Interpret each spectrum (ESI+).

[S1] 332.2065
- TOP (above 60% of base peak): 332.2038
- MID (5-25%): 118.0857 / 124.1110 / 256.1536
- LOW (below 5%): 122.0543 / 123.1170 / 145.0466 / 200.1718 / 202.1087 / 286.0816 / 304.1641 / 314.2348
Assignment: Candidate ion formulas, none certain: C16H30NO6+ (65% of fragment height). Low-mass fragments fit 123.1170 C9H15+, 118.0857 C5H12NO2+. It comes off at 914 s.

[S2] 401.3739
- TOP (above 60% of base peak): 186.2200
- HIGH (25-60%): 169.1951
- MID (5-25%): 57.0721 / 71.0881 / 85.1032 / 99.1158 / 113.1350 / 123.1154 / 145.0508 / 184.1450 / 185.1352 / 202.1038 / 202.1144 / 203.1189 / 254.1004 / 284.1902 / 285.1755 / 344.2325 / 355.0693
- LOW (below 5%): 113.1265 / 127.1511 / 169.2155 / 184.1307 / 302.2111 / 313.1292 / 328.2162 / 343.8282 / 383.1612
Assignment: Low-mass fragments fit 169.1951 C12H25+, 99.1158 C7H15+. It comes off at 915 s.

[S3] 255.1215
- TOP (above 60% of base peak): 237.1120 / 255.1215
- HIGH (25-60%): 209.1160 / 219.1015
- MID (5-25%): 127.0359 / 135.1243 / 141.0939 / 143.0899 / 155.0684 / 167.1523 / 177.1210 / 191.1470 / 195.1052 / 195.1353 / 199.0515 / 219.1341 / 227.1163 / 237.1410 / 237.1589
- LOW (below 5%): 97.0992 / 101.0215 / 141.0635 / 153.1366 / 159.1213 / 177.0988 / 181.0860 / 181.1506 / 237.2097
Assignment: Ion C13H19O5+, likely [M+H]+ of C13H18O5; structure open. Estimated probability 0.74. It comes off at 916 s.

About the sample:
Species: Aspergillus sydowii
Acquired on: TripleTOF 5600
Preparation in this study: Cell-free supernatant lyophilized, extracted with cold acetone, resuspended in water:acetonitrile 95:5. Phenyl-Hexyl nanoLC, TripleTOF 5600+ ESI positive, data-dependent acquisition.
Time: 4 days
Material: culture supernatant
Treatment: 1 M NaCl (optimal)
Method: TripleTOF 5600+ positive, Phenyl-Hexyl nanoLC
Strain: EXF-12860
Study: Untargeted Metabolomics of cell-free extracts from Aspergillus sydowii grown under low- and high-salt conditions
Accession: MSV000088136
